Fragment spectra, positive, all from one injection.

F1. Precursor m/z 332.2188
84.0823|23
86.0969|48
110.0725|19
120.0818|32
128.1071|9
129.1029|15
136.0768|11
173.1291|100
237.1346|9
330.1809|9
Tentative composition C15H30N3O5+. Estimated probability 0.80. Eluted at 3.3 min.
Possible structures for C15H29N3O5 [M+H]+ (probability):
Ser-Leu-Leu, CC(C)CC(NC(=O)C(CC(C)C)NC(=O)C(N)CO)C(=O)O (0.20)
Ser-Ile-Ile, CCC(C)C(NC(=O)C(NC(=O)C(N)CO)C(C)CC)C(=O)O (0.19)
Ser-Ile-Leu, CCC(C)C(NC(=O)C(N)CO)C(=O)NC(CC(C)C)C(=O)O (0.11)
Ser-Leu-Ile, CCC(C)C(NC(=O)C(CC(C)C)NC(=O)C(N)CO)C(=O)O (0.06)
Ile-Ser-Ile, CCC(C)C(N)C(=O)NC(CO)C(=O)NC(C(=O)O)C(C)CC (0.03)
not listed (0.41)
Peak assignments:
m/z 86.0969 C5H12N+
m/z 110.0725 C5H8N3+
m/z 120.0818 C8H10N+
m/z 128.1071 C7H14NO+
m/z 129.1029 C6H13N2O+
m/z 136.0768 C8H10NO+
m/z 173.1291 C8H17N2O2+

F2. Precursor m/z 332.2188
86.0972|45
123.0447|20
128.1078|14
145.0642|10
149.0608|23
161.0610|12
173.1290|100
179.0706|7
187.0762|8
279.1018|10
Tentatively Ser-Ile-Ile, CCC(C)C(NC(=O)C(NC(=O)C(N)CO)C(C)CC)C(=O)O or a related isomer (C15H29N3O5, [M+H]+). Class: Carboxylic acids and derivatives. Estimated probability 0.51. Eluted at 3.1 min.
Possible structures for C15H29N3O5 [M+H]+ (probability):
Ser-Ile-Ile, CCC(C)C(NC(=O)C(NC(=O)C(N)CO)C(C)CC)C(=O)O (0.08)
Ser-Leu-Leu, CC(C)CC(NC(=O)C(CC(C)C)NC(=O)C(N)CO)C(=O)O (0.04)
Ser-Ile-Leu, CCC(C)C(NC(=O)C(N)CO)C(=O)NC(CC(C)C)C(=O)O (0.03)
not listed (0.85)
Peak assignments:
m/z 86.0972 C5H12N+
m/z 123.0447 C7H7O2+
m/z 128.1078 C7H14NO+
m/z 145.0642 C8H7N3+•
m/z 149.0608 C9H9O2+
m/z 161.0610 C10H9O2+
m/z 173.1290 C8H17N2O2+
m/z 179.0706 C10H11O3+

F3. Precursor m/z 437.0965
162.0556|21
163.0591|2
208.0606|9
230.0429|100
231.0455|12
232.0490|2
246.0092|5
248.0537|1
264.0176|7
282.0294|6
Tentative composition C20H18N2NaO8+. Estimated probability 0.87. Eluted at 2.2 min.
Peak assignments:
m/z 162.0556 C9H8NO2+
m/z 208.0606 C10H10NO4+
m/z 230.0429 C10H9NNaO4+

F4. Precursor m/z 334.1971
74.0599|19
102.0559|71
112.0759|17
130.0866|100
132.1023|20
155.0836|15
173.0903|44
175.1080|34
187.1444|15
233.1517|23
Fragments with one fitting formula: 102.0559 C4H8NO2+, 74.0599 C3H8NO+. Eluted at 1.7 min.

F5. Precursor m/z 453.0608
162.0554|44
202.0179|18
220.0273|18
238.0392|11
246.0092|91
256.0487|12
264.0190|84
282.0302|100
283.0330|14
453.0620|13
Candidate ion formulas, none certain: C18H17N2O10S+ (93% of fragment height). Eluted at 2.3 min.

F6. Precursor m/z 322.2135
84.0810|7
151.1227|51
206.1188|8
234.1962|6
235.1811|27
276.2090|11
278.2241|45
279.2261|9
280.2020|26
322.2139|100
Tentative composition C17H28N3O3+. This scan alone may not settle the call. Estimated probability 0.85. Eluted at 2.6 min.
Peak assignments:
m/z 84.0810 C5H10N+
m/z 151.1227 C9H15N2+
m/z 206.1188 C12H16NO2+
m/z 234.1962 C14H24N3+
m/z 235.1811 C14H23N2O+
m/z 276.2090 C16H26N3O+
m/z 278.2241 C16H28N3O+
m/z 280.2020 C15H26N3O2+
m/z 322.2139 C17H28N3O3+ precursor

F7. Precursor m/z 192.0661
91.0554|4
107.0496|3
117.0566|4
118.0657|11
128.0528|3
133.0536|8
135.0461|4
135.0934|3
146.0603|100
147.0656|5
Likely (2-oxo-2,3-dihydro-1H-indol-3-yl)acetic acid, O=C(O)CC1C(O)=Nc2ccccc21 (C10H9NO3, [M+H]+). This scan alone may not settle the call. Estimated probability 0.82. Eluted at 2.6 min.
Possible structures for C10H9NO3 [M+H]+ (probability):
(2-oxo-2,3-dihydro-1H-indol-3-yl)acetic acid, O=C(O)CC1C(O)=Nc2ccccc21 (0.82)
not listed (0.18)
Peak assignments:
m/z 118.0657 C8H8N+
m/z 146.0603 C9H8NO+

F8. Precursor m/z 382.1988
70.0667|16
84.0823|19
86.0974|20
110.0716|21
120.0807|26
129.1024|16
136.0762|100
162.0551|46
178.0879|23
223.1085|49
Likely formula C18H27N3O6 ([M+H]+, ion C18H28N3O6+). Estimated probability 0.90. Eluted at 3.0 min.
Possible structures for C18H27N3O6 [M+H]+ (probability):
Ser-Tyr-Leu, CC(C)CC(NC(=O)C(Cc1ccc(O)cc1)NC(=O)C(N)CO)C(=O)O (0.08)
Ser-Tyr-Ile, CCC(C)C(NC(=O)C(Cc1ccc(O)cc1)NC(=O)C(N)CO)C(=O)O (0.07)
Tyr-Ser-Leu, CC(C)CC(NC(=O)C(CO)NC(=O)C(N)Cc1ccc(O)cc1)C(=O)O (0.03)
not listed (0.82)
Peak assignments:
m/z 86.0974 C5H12N+
m/z 110.0716 C5H8N3+
m/z 120.0807 C8H10N+
m/z 129.1024 C6H13N2O+
m/z 136.0762 C8H10NO+
m/z 162.0551 C9H8NO2+
m/z 223.1085 C11H15N2O3+

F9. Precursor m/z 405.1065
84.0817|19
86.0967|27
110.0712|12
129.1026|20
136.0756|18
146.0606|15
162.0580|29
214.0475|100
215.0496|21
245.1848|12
Fragments with one fitting formula: 110.0712 C5H8N3+, 86.0967 C5H12N+, 84.0817 C5H10N+. Commonly read as 86.0967 (leucine or isoleucine immonium), 84.0817 (lysine or pipecolate immonium), though other structures fit. Eluted at 2.9 min.

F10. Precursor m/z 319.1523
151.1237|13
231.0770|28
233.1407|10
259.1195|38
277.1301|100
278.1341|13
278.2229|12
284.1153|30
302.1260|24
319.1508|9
Tentative composition C14H19N6O3+. This scan alone may not settle the call. Estimated probability 0.74. Eluted at 2.6 min.
Peak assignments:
m/z 151.1237 C9H15N2+
m/z 231.0770 C12H11N2O3+
m/z 233.1407 C12H17N4O+
m/z 259.1195 C13H15N4O2+
m/z 277.1301 C13H17N4O3+
m/z 284.1153 C14H14N5O2+
m/z 302.1260 C14H16N5O3+
m/z 319.1508 C14H19N6O3+ precursor

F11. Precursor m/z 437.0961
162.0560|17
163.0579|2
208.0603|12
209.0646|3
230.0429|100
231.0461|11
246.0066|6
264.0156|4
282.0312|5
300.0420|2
Tentative composition C20H18N2NaO8+. Estimated probability 0.87. Eluted at 2.2 min.
Peak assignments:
m/z 162.0560 C9H8NO2+
m/z 208.0603 C10H10NO4+
m/z 230.0429 C10H9NNaO4+
m/z 264.0156 C11H6NO7+

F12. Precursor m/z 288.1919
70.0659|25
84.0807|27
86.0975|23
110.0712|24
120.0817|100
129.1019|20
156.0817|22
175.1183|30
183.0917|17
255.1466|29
Likely formula C13H25N3O4 ([M+H]+, ion C13H26N3O4+). This scan alone may not settle the call. Estimated probability 0.88. Eluted at 2.6 min.
Possible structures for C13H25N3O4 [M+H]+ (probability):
Gly-Ile-Val, CCC(C)C(NC(=O)CN)C(=O)NC(C(=O)O)C(C)C (0.07)
Gly-Leu-Val, CC(C)CC(NC(=O)CN)C(=O)NC(C(=O)O)C(C)C (0.04)
Leu-Gly-Val, CC(C)CC(N)C(=O)NCC(=O)NC(C(=O)O)C(C)C (0.03)
not listed (0.86)
Peak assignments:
m/z 70.0659 C4H8N+
m/z 84.0807 C5H10N+
m/z 86.0975 C5H12N+
m/z 110.0712 C5H8N3+
m/z 120.0817 C8H10N+
m/z 129.1019 C6H13N2O+
m/z 156.0817 C11H10N+
m/z 255.1466 C13H21NO4+•

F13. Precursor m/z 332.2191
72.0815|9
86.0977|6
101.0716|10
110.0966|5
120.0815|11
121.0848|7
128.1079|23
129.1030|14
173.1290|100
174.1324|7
Likely formula C15H29N3O5 ([M+H]+, ion C15H30N3O5+). Estimated probability 0.97. Eluted at 2.7 min.
Possible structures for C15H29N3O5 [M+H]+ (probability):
Thr-Val-Ile, CCC(C)C(NC(=O)C(NC(=O)C(N)C(C)O)C(C)C)C(=O)O (0.19)
Thr-Val-Leu, CC(C)CC(NC(=O)C(NC(=O)C(N)C(C)O)C(C)C)C(=O)O (0.17)
not listed (0.64)
Peak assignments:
m/z 72.0815 C4H10N+
m/z 86.0977 C5H12N+
m/z 101.0716 C4H9N2O+
m/z 110.0966 C7H12N+
m/z 120.0815 C8H10N+
m/z 128.1079 C7H14NO+
m/z 129.1030 C6H13N2O+
m/z 173.1290 C8H17N2O2+

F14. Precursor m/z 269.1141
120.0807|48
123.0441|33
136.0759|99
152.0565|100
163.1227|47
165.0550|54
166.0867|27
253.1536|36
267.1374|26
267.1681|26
Tentatively Ser-Tyr, NC(CO)C(=O)NC(Cc1ccc(O)cc1)C(=O)O or a related isomer (C12H16N2O5, [M+H]+). Class: Carboxylic acids and derivatives. Estimated probability 0.59. Eluted at 0.5 min.
Possible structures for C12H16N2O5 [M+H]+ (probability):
Ser-Tyr, NC(CO)C(=O)NC(Cc1ccc(O)cc1)C(=O)O (0.47)
not listed (0.53)
Peak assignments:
m/z 120.0807 C8H10N+
m/z 123.0441 C7H7O2+
m/z 136.0759 C8H10NO+
m/z 152.0565 C4H10NO5+
m/z 163.1227 C10H15N2+
m/z 165.0550 C9H9O3+
m/z 166.0867 C9H12NO2+

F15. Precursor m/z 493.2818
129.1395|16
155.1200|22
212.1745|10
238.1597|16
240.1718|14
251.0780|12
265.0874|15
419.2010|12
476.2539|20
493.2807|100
Composition C28H37N4O4+; not identified further. This scan alone may not settle the call. Estimated probability 0.95. Eluted at 2.5 min.
Peak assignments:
m/z 129.1395 C7H17N2+
m/z 238.1597 C17H20N+
m/z 240.1718 C12H22N3O2+
m/z 251.0780 C10H11N4O4+
m/z 265.0874 C17H13O3+
m/z 476.2539 C28H34N3O4+
m/z 493.2807 C28H37N4O4+ precursor

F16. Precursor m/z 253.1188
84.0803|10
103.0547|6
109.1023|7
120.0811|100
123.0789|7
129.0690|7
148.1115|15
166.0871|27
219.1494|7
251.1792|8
Likely formula C12H16N2O4 ([M+H]+, ion C12H17N2O4+). Class: Carboxylic acids and derivatives. Estimated probability 0.80. Eluted at 1.1 min.
Possible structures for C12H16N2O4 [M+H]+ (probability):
Ser-phe, NC(CO)C(=O)NC(Cc1ccccc1)C(=O)O (0.15)
H-Phe-Ser-OH, NC(Cc1ccccc1)C(=O)NC(CO)C(=O)O (0.04)
not listed (0.81)
Peak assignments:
m/z 84.0803 C5H10N+
m/z 103.0547 C8H7+
m/z 109.1023 C8H13+
m/z 120.0811 C8H10N+
m/z 166.0871 C9H12NO2+

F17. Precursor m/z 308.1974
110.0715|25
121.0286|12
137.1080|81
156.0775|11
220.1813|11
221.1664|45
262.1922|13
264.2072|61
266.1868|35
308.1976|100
Likely formula C16H25N3O3 ([M+H]+, ion C16H26N3O3+). This scan alone may not settle the call. Estimated probability 0.74. Eluted at 1.4 min.
Peak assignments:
m/z 110.0715 C5H8N3+
m/z 121.0286 C7H5O2+
m/z 137.1080 C8H13N2+
m/z 156.0775 C6H10N3O2+
m/z 220.1813 C13H22N3+
m/z 221.1664 C13H21N2O+
m/z 262.1922 C15H24N3O+
m/z 264.2072 C15H26N3O+
m/z 266.1868 C14H24N3O2+
m/z 308.1976 C16H26N3O3+ precursor

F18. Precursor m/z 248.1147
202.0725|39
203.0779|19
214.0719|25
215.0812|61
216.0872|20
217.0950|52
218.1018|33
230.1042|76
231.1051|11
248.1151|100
Likely formula C11H13N5O2 ([M+H]+, ion C11H14N5O2+). This scan alone may not settle the call. Estimated probability 0.79. Eluted at 1.8 min.
Possible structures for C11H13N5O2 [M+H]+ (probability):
CC(CO)c1cn2c3nc[nH]c3c(=O)n(C)c2n1 (in silico) (0.11)
not listed (0.89)
Peak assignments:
m/z 202.0725 C9H8N5O+
m/z 215.0812 C10H9N5O+•
m/z 230.1042 C11H12N5O+
m/z 248.1151 C11H14N5O2+ precursor

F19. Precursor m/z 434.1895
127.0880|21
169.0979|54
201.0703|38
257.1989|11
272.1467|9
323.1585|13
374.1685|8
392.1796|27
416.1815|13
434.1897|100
Likely formula C17H31N5O4S2 ([M+H]+, ion C17H32N5O4S2+). This scan alone may not settle the call. Estimated probability 0.81. Eluted at 0.5 min.
Peak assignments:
m/z 127.0880 C6H11N2O+
m/z 169.0979 C8H13N2O2+
m/z 257.1989 C12H25N4O2+
m/z 323.1585 C12H27N4O2S2+
m/z 374.1685 C15H28N5O2S2+
m/z 392.1796 C15H30N5O3S2+
m/z 416.1815 C17H30N5O3S2+
m/z 434.1897 C17H32N5O4S2+ precursor

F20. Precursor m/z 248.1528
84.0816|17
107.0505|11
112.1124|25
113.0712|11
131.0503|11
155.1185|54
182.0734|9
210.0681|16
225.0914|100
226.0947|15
Fragments with one fitting formula: 155.1185 C8H15N2O+, 113.0712 C5H9N2O+, 112.1124 C7H14N+, 84.0816 C5H10N+. Commonly read as 84.0816 (lysine or pipecolate immonium), though other structures fit. Eluted at 3.1 min.

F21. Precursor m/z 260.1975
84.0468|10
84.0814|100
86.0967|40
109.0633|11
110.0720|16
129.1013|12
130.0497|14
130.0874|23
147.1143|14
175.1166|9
Likely formula C12H25N3O3 ([M+H]+, ion C12H26N3O3+). Class: Carboxylic acids and derivatives. Estimated probability 0.73. Eluted at 0.5 min.
Peak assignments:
m/z 84.0814 C5H10N+
m/z 86.0967 C5H12N+
m/z 109.0633 C5H7N3+•
m/z 110.0720 C5H8N3+
m/z 130.0497 C5H8NO3+
m/z 130.0874 C6H12NO2+
m/z 147.1143 C6H15N2O2+

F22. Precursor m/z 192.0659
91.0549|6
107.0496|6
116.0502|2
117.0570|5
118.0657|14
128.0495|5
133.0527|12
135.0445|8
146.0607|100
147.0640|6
[M+H]+ of C10H9NO3; best candidate, uncertain: 5-hydroxyindole-3-acetic acid, O=C(O)Cc1c[nH]c2ccc(O)cc12. Class: Indoles and derivatives. Estimated probability 0.63. Eluted at 2.6 min.
Possible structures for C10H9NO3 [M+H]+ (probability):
5-hydroxyindole-3-acetic acid, O=C(O)Cc1c[nH]c2ccc(O)cc12 (0.63)
not listed (0.37)
Peak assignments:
m/z 91.0549 C7H7+
m/z 107.0496 C7H7O+
m/z 118.0657 C8H8N+
m/z 128.0495 C9H6N+
m/z 133.0527 C8H7NO+•
m/z 135.0445 C8H7O2+
m/z 146.0607 C9H8NO+

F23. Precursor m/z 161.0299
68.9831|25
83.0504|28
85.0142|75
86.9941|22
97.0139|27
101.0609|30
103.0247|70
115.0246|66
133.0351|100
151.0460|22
Mass differences fit CO to 133.0351, CH2O2 to 115.0246, CH2O2 + H2O to 97.0139. Eluted at 0.3 min.

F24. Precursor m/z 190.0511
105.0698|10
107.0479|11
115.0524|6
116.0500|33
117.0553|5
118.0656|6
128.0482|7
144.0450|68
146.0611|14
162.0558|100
[M+H]+ of C10H7NO3; best candidate, uncertain: Kynurenic acid, O=C(O)c1cc(=O)c2ccccc2[nH]1. Class: Quinolines and derivatives. Estimated probability 0.68. Eluted at 2.0 min.
Possible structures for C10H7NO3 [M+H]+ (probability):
Kynurenic acid, O=C(O)c1cc(=O)c2ccccc2[nH]1 (0.68)
8-hydroxy-2-quinolinecarboxylic acid, O=C(O)c1ccc2cccc(O)c2n1 (0.05)
not listed (0.27)
Peak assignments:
m/z 116.0500 C8H6N+
m/z 118.0656 C8H8N+
m/z 144.0450 C9H6NO+
m/z 146.0611 C9H8NO+
m/z 162.0558 C9H8NO2+

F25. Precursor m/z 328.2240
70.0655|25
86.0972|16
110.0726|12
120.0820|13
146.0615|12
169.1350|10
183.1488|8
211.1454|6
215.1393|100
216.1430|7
Tentatively Ile-Pro-Val, CCC(C)C(N)C(=O)N1CCCC1C(=O)NC(C(=O)O)C(C)C or a related isomer (C16H29N3O4, [M+H]+). Estimated probability 0.52. Eluted at 3.0 min.
Possible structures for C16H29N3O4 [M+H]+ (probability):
Leu-Pro-Val, CC(C)CC(N)C(=O)N1CCCC1C(=O)NC(C(=O)O)C(C)C (0.27)
Ile-Pro-Val, CCC(C)C(N)C(=O)N1CCCC1C(=O)NC(C(=O)O)C(C)C (0.23)
not listed (0.50)
Peak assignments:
m/z 70.0655 C4H8N+
m/z 86.0972 C5H12N+
m/z 110.0726 C5H8N3+
m/z 120.0820 C8H10N+
m/z 146.0615 C9H8NO+
m/z 169.1350 C9H17N2O+
m/z 211.1454 C11H19N2O2+
m/z 215.1393 C10H19N2O3+

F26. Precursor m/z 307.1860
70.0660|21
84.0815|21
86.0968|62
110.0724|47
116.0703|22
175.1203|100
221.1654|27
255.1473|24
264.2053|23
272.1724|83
Fragments with one fitting formula: 116.0703 C5H10NO2+, 86.0968 C5H12N+, 84.0815 C5H10N+, 70.0660 C4H8N+. Commonly read as 86.0968 (leucine or isoleucine immonium), 84.0815 (lysine or pipecolate immonium), 70.0660 (proline immonium), though other structures fit. Eluted at 2.7 min.

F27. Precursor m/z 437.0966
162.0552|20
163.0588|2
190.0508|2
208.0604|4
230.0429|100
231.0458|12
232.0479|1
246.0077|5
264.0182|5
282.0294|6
Tentative composition C20H18N2NaO8+. Estimated probability 0.87. Eluted at 2.3 min.
Peak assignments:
m/z 162.0552 C9H8NO2+
m/z 208.0604 C10H10NO4+
m/z 230.0429 C10H9NNaO4+

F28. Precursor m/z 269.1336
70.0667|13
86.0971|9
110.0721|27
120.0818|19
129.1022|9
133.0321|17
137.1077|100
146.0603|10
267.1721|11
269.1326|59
Fragments with one fitting formula: 137.1077 C8H13N2+, 120.0818 C8H10N+, 86.0971 C5H12N+. Commonly read as 120.0818 (phenylalanine immonium), though other structures fit. Eluted at 2.8 min.

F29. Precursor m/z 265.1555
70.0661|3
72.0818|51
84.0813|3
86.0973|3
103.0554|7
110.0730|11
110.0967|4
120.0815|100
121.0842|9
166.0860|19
Likely formula C14H20N2O3 ([M+H]+, ion C14H21N2O3+). Class: Carboxylic acids and derivatives. Estimated probability 0.96. Eluted at 2.6 min.
Possible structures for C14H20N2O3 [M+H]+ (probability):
Valylphenylalanine, CC(C)C(N)C(=O)NC(Cc1ccccc1)C(=O)O (0.10)
not listed (0.90)
Peak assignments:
m/z 72.0818 C4H10N+
m/z 103.0554 C8H7+
m/z 120.0815 C8H10N+
m/z 166.0860 C9H12NO2+

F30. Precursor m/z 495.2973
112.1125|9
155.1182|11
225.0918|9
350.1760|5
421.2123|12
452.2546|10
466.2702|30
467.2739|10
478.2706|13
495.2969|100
Likely formula C28H38N4O4 ([M+H]+, ion C28H39N4O4+). Class: Macrolactams. Estimated probability 0.77. Eluted at 3.0 min.
Possible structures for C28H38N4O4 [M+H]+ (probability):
O=C1CC2NCCCNCCCCN(CCCN1)C(=O)CCc1ccc(O)c(c1)Oc1ccc2cc1 (in silico) (0.17)
not listed (0.83)
Peak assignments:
m/z 112.1125 C7H14N+
m/z 155.1182 C8H15N2O+
m/z 225.0918 C15H13O2+
m/z 350.1760 C22H24NO3+
m/z 421.2123 C25H29N2O4+
m/z 452.2546 C26H34N3O4+
m/z 466.2702 C27H36N3O4+
m/z 478.2706 C28H36N3O4+
m/z 495.2969 C28H39N4O4+ precursor

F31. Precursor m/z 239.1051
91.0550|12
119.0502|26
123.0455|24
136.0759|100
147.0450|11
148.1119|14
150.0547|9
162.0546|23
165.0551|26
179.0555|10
Tentatively Gly-Tyr, NCC(=O)NC(Cc1ccc(O)cc1)C(=O)O or a related isomer (C11H14N2O4, [M+H]+). Estimated probability 0.64. Eluted at 0.5 min.
Peak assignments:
m/z 91.0550 C7H7+
m/z 119.0502 C8H7O+
m/z 123.0455 C7H7O2+
m/z 136.0759 C8H10NO+
m/z 147.0450 C9H7O2+
m/z 148.1119 C10H14N+
m/z 150.0547 C8H8NO2+
m/z 165.0551 C9H9O3+

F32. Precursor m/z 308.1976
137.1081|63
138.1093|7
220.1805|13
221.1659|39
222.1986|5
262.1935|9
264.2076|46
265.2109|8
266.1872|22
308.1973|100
Likely formula C16H25N3O3 ([M+H]+, ion C16H26N3O3+). Class: Carboxylic acids and derivatives. This scan alone may not settle the call. Estimated probability 0.76. Eluted at 1.7 min.
Peak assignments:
m/z 137.1081 C8H13N2+
m/z 220.1805 C13H22N3+
m/z 221.1659 C13H21N2O+
m/z 262.1935 C15H24N3O+
m/z 264.2076 C15H26N3O+
m/z 266.1872 C14H24N3O2+
m/z 308.1973 C16H26N3O3+ precursor

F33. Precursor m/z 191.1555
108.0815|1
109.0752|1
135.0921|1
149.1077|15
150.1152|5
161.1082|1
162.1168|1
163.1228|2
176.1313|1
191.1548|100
Likely formula C12H18N2 ([M+H]+, ion C12H19N2+). Estimated probability 0.71. Eluted at 2.6 min.
Peak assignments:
m/z 108.0815 C7H10N+
m/z 135.0921 C8H11N2+
m/z 149.1077 C9H13N2+
m/z 150.1152 C9H14N2+•
m/z 161.1082 C10H13N2+
m/z 163.1228 C10H15N2+
m/z 191.1548 C12H19N2+ precursor

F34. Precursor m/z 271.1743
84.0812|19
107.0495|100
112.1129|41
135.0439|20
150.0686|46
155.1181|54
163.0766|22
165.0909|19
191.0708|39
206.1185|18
Fragments with one fitting formula: 112.1129 C7H14N+, 84.0812 C5H10N+. Commonly read as 84.0812 (lysine or pipecolate immonium), though other structures fit. Eluted at 3.1 min.

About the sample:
Organism or sample type: Mus musculus
Instrument: maXis
Study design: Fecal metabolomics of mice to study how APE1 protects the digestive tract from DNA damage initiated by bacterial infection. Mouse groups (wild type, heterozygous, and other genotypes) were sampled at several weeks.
Preparation in this study: Fecal samples extracted with methanol; C18 reversed-phase UHPLC, Bruker maXis Impact, positive polarity LC-MS/MS.
This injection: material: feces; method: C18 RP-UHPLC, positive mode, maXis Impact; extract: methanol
Dataset: SEED Mouse Fecal
MassIVE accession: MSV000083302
